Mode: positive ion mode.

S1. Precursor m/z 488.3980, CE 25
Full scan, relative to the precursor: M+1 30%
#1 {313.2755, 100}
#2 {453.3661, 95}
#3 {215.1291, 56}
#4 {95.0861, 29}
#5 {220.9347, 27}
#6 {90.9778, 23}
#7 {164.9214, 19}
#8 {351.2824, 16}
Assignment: Best ion formula, uncertain: C27H54NO6+. Observed at 21.2 min.
Peak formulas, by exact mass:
- 95.0861 C7H11+
- 215.1291 C11H19O4+
- 313.2755 C19H37O3+

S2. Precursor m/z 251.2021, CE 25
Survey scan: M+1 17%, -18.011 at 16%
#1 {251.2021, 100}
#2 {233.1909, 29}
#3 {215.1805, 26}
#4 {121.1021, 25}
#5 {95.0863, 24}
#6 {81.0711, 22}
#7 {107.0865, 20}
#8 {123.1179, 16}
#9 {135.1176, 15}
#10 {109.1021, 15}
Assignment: Ion formula C16H27O2+; adduct and structure open. Observed at 21.5 min.
Peak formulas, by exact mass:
- 81.0711 C6H9+
- 95.0863 C7H11+
- 107.0865 C8H11+
- 109.1021 C8H13+
- 121.1021 C9H13+
- 123.1179 C9H15+
- 135.1176 C10H15+
- 215.1805 C16H23+
- 251.2021 precursor

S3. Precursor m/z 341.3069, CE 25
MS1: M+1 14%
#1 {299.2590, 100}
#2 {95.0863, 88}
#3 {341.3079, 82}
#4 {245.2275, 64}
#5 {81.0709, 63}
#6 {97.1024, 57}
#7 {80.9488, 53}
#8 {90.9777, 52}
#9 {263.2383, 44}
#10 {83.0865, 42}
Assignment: Ion C21H41O3+, likely [M+H]+ of C21H40O3; structure open. Observed at 21.5 min.
Peak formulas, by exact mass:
- 81.0709 C6H9+
- 83.0865 C6H11+
- 95.0863 C7H11+
- 97.1024 C7H13+
- 245.2275 C18H29+
- 263.2383 C18H31O+
- 341.3079 precursor

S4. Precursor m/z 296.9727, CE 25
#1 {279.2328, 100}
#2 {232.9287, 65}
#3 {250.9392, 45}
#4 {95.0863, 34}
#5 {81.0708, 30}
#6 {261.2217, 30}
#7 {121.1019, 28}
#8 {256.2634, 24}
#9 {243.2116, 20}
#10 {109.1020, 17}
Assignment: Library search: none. No formula scored well. Low-mass fragments fit 95.0863 C7H11+, 81.0708 C6H9+. The spectrum may be mixed. Observed at 21.5 min.

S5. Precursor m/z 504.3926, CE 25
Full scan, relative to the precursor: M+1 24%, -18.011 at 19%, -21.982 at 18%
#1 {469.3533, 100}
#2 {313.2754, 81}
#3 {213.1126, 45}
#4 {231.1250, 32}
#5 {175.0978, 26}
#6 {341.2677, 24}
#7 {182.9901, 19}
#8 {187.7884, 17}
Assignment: Ion formula C27H54NO7+; adduct and structure open. This scan alone may not settle the call. Observed at 21.6 min.

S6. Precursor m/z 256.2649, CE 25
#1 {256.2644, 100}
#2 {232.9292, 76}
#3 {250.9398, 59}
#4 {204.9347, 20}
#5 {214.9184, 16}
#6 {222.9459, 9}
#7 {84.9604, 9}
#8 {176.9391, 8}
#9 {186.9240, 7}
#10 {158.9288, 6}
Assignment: Likely inorganic or metal-containing ion. The spectrum may be mixed. Observed at 21.7 min.

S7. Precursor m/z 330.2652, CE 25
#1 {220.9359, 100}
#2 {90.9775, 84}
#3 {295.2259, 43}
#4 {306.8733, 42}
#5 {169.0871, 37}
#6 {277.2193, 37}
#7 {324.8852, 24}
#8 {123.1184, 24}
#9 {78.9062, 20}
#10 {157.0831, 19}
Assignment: Ion formula C18H36NO4+; adduct and structure open. This scan alone may not settle the call. Some main peaks are unassigned, so the spectrum may be mixed. The spectrum may be mixed. Observed at 21.8 min.

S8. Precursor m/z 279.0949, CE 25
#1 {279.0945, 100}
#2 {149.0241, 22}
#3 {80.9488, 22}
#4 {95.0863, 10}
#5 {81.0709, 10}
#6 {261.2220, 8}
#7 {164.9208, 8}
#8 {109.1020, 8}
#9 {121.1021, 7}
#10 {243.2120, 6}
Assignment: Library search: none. No formula scored well. Low-mass fragments fit 95.0863 C7H11+, 81.0709 C6H9+. The spectrum may be mixed. Observed at 21.8 min.

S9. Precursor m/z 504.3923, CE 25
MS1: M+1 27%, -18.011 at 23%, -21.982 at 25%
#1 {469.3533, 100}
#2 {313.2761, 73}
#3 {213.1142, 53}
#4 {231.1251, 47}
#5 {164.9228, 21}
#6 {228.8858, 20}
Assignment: Ion formula C27H54NO7+; adduct and structure open. Observed at 22.0 min.
Peak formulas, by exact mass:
- 213.1142 C11H17O4+
- 231.1251 C11H19O5+
- 313.2761 C19H37O3+

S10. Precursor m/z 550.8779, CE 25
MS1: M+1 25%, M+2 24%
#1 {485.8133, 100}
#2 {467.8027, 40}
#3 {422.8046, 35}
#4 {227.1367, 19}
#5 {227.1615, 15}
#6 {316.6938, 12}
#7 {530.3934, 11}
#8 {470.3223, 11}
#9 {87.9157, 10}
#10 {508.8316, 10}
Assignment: Likely inorganic or metal-containing ion. Observed at 22.3 min.

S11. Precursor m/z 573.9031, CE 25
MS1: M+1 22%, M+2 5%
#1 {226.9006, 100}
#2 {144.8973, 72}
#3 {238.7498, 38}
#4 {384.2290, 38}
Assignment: Likely inorganic or metal-containing ion. Observed at 22.3 min.

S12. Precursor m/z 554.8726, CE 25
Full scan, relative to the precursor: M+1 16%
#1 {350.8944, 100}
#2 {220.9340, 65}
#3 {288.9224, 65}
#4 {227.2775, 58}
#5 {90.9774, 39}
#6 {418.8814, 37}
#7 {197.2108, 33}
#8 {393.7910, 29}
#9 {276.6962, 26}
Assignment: Likely inorganic or metal-containing ion. Observed at 22.3 min.

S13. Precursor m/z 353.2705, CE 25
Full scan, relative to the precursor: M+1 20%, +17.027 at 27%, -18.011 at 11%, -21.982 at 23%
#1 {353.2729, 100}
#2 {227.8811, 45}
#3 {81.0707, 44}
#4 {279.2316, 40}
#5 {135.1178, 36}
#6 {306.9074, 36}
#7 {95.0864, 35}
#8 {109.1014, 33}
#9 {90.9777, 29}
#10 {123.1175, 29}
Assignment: Best ion formula, uncertain: C21H37O4+. This scan alone may not settle the call. Observed at 22.4 min.

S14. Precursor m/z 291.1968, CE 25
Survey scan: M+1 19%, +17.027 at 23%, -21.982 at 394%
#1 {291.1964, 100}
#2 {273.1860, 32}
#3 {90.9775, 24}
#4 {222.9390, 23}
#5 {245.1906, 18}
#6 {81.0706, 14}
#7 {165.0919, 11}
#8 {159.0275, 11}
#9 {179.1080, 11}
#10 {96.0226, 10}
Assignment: Ion formula C18H27O3+; adduct and structure open. Observed at 22.5 min.

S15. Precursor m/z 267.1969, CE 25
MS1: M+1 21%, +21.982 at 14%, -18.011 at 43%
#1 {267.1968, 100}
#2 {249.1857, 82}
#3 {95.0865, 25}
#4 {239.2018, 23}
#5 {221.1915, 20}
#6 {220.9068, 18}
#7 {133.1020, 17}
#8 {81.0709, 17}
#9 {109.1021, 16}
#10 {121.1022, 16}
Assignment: Ion formula C16H27O3+; adduct and structure open. Observed at 22.5 min.
Peak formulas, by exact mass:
- 81.0709 C6H9+
- 95.0865 C7H11+
- 109.1021 C8H13+
- 121.1022 C9H13+
- 133.1020 C10H13+
- 221.1915 C15H25O+
- 239.2018 C15H27O2+
- 267.1968 precursor

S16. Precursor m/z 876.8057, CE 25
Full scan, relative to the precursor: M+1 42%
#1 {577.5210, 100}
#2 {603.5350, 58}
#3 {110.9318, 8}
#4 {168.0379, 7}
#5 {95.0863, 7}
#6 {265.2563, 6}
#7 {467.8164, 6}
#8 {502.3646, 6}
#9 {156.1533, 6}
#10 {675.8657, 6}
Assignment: Ion formula C55H106NO6+; adduct and structure open. Observed at 22.7 min.

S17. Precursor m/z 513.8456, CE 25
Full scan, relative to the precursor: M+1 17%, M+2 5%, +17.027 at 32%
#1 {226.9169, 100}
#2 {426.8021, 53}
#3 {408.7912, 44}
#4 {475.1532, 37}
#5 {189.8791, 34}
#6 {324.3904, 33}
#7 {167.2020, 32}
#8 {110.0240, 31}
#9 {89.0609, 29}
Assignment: Likely inorganic or metal-containing ion. This scan alone may not settle the call. Observed at 22.7 min.

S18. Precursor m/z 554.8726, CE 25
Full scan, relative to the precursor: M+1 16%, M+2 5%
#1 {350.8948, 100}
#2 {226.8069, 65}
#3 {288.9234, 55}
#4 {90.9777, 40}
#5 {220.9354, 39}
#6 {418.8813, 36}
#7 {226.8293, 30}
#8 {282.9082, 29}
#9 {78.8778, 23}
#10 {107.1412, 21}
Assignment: Likely inorganic or metal-containing ion. Observed at 22.7 min.

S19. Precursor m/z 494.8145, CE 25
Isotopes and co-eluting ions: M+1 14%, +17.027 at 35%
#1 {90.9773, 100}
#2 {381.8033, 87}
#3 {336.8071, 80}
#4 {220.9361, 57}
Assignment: Likely inorganic or metal-containing ion. Observed at 22.7 min.

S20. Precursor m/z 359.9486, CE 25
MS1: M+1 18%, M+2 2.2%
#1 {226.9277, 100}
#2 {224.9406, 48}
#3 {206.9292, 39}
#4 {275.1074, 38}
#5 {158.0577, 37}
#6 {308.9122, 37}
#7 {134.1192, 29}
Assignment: Likely inorganic or metal-containing ion. Observed at 22.7 min.

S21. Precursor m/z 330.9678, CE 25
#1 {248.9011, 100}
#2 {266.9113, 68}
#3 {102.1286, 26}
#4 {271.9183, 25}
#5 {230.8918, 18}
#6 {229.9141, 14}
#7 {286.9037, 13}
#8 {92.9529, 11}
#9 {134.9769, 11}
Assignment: Likely inorganic or metal-containing ion. The spectrum may be mixed. Observed at 22.7 min.

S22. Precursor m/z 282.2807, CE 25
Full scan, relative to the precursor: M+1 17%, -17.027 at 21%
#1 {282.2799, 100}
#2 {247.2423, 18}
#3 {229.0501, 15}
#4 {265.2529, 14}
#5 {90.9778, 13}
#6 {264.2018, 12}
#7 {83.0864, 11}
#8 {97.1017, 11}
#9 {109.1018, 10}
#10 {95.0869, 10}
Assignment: Ion formula C18H36NO+; adduct and structure open. Observed at 22.9 min.

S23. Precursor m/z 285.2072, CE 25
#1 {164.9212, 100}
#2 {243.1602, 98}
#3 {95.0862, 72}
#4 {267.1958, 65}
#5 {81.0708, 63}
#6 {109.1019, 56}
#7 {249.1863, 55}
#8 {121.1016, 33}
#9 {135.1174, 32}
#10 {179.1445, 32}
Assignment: Ion formula C16H29O4+; adduct and structure open. The spectrum may be mixed. Observed at 23.0 min.
Peak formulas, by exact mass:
- 81.0708 C6H9+
- 95.0862 C7H11+
- 109.1019 C8H13+
- 121.1016 C9H13+
- 135.1174 C10H15+
- 179.1445 C12H19O+
- 243.1602 C13H23O4+
- 249.1863 C16H25O2+

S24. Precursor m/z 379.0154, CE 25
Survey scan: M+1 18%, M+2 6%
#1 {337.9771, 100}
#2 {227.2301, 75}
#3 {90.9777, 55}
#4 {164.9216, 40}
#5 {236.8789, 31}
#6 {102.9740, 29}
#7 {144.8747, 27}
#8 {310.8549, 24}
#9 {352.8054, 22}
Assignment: Likely inorganic or metal-containing ion. Observed at 23.1 min.

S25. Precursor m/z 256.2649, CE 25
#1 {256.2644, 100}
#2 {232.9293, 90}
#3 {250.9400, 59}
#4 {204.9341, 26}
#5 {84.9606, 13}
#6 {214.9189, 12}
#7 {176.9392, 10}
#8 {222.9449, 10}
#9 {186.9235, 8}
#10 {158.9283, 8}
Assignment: Likely inorganic or metal-containing ion. The spectrum may be mixed. Observed at 23.2 min.

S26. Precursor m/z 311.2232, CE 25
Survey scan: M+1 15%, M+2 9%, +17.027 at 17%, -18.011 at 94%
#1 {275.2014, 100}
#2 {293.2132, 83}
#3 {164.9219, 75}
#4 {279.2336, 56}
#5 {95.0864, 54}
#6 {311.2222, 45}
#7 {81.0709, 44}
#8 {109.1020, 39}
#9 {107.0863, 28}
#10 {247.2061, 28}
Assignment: Ion formula C18H31O4+; adduct and structure open. Observed at 23.3 min.
Peak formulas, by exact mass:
- 81.0709 C6H9+
- 95.0864 C7H11+
- 107.0863 C8H11+
- 109.1020 C8H13+
- 293.2132 C18H29O3+
- 311.2222 precursor

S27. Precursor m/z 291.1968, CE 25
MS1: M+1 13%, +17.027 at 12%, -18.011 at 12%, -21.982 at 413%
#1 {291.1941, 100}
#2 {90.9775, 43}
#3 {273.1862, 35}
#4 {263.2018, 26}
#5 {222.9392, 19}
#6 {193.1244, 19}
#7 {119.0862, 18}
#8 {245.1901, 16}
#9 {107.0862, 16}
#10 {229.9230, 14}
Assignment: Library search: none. No formula scored well. Neutral losses: H2O to 273.1862, CO to 263.2018. Low-mass fragments fit 119.0862 C9H11+, 107.0862 C8H11+. Observed at 23.3 min.

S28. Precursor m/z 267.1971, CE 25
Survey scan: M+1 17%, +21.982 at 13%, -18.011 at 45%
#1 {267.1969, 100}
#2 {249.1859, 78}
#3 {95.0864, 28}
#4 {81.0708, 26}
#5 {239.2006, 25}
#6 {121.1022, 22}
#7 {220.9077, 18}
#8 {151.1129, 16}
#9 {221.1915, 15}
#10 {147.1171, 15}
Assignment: Ion formula C16H27O3+; adduct and structure open. Observed at 23.6 min.
Peak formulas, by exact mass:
- 81.0708 C6H9+
- 95.0864 C7H11+
- 121.1022 C9H13+
- 151.1129 C10H15O+
- 221.1915 C15H25O+
- 267.1969 precursor

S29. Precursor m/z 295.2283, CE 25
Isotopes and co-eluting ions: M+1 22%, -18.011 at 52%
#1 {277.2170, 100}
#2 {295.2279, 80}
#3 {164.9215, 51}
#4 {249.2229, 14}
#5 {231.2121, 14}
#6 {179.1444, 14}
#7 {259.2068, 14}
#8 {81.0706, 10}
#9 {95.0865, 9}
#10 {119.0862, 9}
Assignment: Ion formula C18H31O3+; adduct and structure open. Observed at 24.0 min.

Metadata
Sample origin: Mus musculus
Mass spectrometer: Thermo Q Exactive Plus Orbitrap
Sample: time: 16 weeks; material: liver; treatment: high-fat diet; method: positive mode, reversed phase C18; genotype: LBP overexpression knock-in (LBP KI/KI); chromatography: Reversed phase; ACQUITY UPLC CSH C18 (100 x 2.1mm,1.7um)
Dataset: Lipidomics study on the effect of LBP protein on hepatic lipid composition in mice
